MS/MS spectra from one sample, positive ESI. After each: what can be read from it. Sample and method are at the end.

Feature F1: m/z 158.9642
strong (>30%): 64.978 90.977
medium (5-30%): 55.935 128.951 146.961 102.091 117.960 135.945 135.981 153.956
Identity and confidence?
Likely inorganic or metal-containing ion. RT 1114 s.

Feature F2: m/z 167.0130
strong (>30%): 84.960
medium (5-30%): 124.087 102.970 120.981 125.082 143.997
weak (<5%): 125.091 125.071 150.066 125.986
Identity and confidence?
Reads as calcium adduct ion (CaC5H7N2O2+). RT 1103 s.

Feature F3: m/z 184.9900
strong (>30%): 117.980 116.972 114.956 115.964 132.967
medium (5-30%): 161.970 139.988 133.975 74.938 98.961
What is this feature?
Likely inorganic or metal-containing ion. RT 1090 s.

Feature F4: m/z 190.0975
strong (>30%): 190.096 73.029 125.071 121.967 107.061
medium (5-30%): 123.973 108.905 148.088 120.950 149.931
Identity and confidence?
Formula: undetermined. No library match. RT 1132 s.

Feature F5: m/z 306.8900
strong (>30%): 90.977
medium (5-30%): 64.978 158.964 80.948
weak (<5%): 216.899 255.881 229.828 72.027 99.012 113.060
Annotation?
Likely inorganic or metal-containing ion. RT 1102 s.

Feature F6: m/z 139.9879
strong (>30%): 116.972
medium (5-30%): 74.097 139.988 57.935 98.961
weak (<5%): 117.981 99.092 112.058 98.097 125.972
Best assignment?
Reads as nickel adduct ion (NiC4H6N2+). RT 1123 s.

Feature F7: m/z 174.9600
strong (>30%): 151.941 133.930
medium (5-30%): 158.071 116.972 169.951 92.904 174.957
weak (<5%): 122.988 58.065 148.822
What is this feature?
Likely inorganic or metal-containing ion. RT 1089 s.

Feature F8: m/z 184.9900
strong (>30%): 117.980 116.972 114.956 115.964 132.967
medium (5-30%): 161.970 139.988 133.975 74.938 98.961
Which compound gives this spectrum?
Likely inorganic or metal-containing ion. RT 1143 s.

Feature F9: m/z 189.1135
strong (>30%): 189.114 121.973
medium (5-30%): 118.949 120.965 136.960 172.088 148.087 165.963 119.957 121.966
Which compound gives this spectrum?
Tentative composition C10H13N4+. This scan alone may not settle the call. Some main peaks are unassigned, so the spectrum may be mixed. RT 1124 s.

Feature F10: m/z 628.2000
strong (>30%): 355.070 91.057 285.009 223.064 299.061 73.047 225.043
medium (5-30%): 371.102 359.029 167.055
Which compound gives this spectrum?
Likely siloxane background ion. RT 1146 s.

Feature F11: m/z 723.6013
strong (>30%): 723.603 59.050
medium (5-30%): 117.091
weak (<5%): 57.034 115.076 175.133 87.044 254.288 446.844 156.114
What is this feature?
Tentative formulas, best first: C40H83O10+, score 0.22. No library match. RT 1148 s.

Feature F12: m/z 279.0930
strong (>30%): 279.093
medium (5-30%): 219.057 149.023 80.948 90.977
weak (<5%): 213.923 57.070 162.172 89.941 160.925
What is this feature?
Tentative composition C18H16OP+. RT 1093 s.

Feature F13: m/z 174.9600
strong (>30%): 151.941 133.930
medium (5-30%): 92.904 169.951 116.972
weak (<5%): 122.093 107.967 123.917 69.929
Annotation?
Likely inorganic or metal-containing ion. RT 1127 s.

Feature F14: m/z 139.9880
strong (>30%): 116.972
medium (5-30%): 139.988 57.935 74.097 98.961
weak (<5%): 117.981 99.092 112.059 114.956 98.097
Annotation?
Reads as nickel adduct ion (NiC4H6N2+). RT 1091 s.

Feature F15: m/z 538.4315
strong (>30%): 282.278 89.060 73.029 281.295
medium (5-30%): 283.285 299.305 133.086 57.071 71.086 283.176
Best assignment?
Tentative composition C28H60NO8+. RT 1087 s.
Peak assignments: 57.071 = C4H9+; 71.086 = C5H11+; 73.029 = C3H5O2+; 282.278 = C18H36NO+; 283.176 = C12H27O7+

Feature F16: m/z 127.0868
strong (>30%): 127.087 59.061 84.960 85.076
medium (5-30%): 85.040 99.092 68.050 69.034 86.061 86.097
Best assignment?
Likely formula C6H10N2O ([M+H]+, ion C6H11N2O+). RT 1121 s.
Peak assignments: 59.061 = C2H7N2+ (C4H4O lost); 68.050 = C4H6N+ (C2H5NO lost); 69.034 = C4H5O+ (C2H6N2 lost); 85.040 = C3H5N2O+ (C3H6 lost); 85.076 = C4H9N2+ (C2H2O lost); 86.061 = C4H8NO+ (C2H3N lost); 99.092 = C5H11N2+ (CO lost); 127.087 = C6H11N2O+ precursor
Chance of each structure for C6H10N2O [M+H]+: 2,4-dimethyl-4,5-dihydro-1H-pyrimidin-6-one, CC1=NC(C)CC(=O)N1 (43%); 2-methyl-1,4,5,6-tetrahydro-1,3-diazepin-7-one, CC1=NCCCC(=O)N1 (5%); CC=CC(=O)NC(C)=N (in silico) (3%); not listed (49%)

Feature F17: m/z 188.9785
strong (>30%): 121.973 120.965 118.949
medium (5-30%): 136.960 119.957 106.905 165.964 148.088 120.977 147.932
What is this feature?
Likely inorganic or metal-containing ion. RT 1085 s.

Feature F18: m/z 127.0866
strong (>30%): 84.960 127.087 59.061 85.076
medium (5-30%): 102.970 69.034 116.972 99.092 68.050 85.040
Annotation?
Likely formula C6H10N2O ([M+H]+, ion C6H11N2O+). RT 1089 s.

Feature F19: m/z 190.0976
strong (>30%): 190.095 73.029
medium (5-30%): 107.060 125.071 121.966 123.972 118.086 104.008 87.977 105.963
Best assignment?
Formula: undetermined. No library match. RT 1111 s.

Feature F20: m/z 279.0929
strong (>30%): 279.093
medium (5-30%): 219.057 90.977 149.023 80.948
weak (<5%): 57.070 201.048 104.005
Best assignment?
Tentative composition C18H16OP+. RT 1126 s.

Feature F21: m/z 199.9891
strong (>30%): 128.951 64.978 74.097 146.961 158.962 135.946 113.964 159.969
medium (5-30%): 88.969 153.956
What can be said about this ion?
Likely inorganic or metal-containing ion. RT 1120 s.

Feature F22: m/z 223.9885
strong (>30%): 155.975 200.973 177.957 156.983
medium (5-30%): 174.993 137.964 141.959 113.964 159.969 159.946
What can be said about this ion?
Likely inorganic or metal-containing ion. RT 1118 s.

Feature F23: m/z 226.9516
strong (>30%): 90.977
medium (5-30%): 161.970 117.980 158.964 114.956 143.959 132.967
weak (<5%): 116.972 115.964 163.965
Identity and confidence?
Likely inorganic or metal-containing ion. RT 1127 s.

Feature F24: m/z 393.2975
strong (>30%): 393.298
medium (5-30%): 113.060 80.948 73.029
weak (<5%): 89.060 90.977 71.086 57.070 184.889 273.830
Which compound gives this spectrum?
Tentative composition C22H42NaO4+. This scan alone may not settle the call. RT 1149 s.

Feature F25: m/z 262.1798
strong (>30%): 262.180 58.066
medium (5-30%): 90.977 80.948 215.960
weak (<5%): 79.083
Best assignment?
Tentative composition C16H24NO2+. This scan alone may not settle the call. RT 1121 s.

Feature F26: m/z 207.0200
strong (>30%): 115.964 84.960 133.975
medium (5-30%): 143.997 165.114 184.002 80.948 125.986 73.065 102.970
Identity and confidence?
Likely inorganic or metal-containing ion. RT 1091 s.

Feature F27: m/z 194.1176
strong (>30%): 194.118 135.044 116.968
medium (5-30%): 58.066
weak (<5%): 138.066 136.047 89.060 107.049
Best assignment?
[M]+ of C11H16NO2; best candidate, uncertain: (4-carboxyphenyl)methyl-trimethylazanium, C[N+](C)(C)Cc1ccc(C(=O)O)cc1. RT 1150 s.
Peak assignments: 58.066 = C3H8N+; 107.049 = C7H7O+ (C4H9NO lost); 135.044 = C8H7O2+ (C3H9N lost); 194.118 = C11H16NO2+ precursor
Chance of each structure for C11H16NO2 [M]+: (4-carboxyphenyl)methyl-trimethylazanium, C[N+](C)(C)Cc1ccc(C(=O)O)cc1 (54%); (3-carboxyphenyl)methyl-trimethylazanium, C[N+](C)(C)Cc1cccc(C(=O)O)c1 (6%); not listed (40%)

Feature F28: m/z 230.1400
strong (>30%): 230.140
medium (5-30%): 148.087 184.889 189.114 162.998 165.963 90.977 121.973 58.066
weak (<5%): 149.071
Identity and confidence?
Tentative composition C12H16N5+. This scan alone may not settle the call. RT 1146 s.

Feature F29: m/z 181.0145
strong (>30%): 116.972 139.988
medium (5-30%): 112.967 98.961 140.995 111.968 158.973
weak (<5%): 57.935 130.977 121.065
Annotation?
Likely inorganic or metal-containing ion. RT 1149 s.

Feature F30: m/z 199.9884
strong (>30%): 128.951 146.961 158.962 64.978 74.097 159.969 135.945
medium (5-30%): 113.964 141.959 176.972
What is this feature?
Likely inorganic or metal-containing ion. RT 1098 s.

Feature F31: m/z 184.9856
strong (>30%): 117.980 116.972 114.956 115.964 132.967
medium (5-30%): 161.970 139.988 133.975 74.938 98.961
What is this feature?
Likely inorganic or metal-containing ion. RT 1111 s.

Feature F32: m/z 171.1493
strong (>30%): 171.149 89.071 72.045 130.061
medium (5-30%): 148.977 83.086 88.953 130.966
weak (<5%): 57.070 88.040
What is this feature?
[M+H]+ of C9H18N2O, probably 3-Cyclohexyl-1,1-dimethylurea, CN(C)C(=O)NC1CCCCC1. RT 1109 s.
Peak assignments: 57.070 = C4H9+; 72.045 = C3H6NO+ (C6H13N lost); 83.086 = C6H11+ (piece *C1CCCCC1); 89.071 = C3H9N2O+ (C6H10 lost); 171.149 = C9H19N2O+ precursor
Chance of each structure for C9H18N2O [M+H]+: 3-Cyclohexyl-1,1-dimethylurea, CN(C)C(=O)NC1CCCCC1 (74%); not listed (26%)

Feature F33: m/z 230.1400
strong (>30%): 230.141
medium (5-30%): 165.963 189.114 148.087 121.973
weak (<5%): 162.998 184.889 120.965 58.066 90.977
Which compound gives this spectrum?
Tentative composition C12H16N5+. This scan alone may not settle the call. RT 1087 s.

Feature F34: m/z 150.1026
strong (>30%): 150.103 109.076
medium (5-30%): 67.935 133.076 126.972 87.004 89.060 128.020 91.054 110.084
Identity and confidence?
Tentative composition C8H12N3+. RT 1095 s.

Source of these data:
Instrument: Q-Exactive plus
Sample: run type: blank
Title: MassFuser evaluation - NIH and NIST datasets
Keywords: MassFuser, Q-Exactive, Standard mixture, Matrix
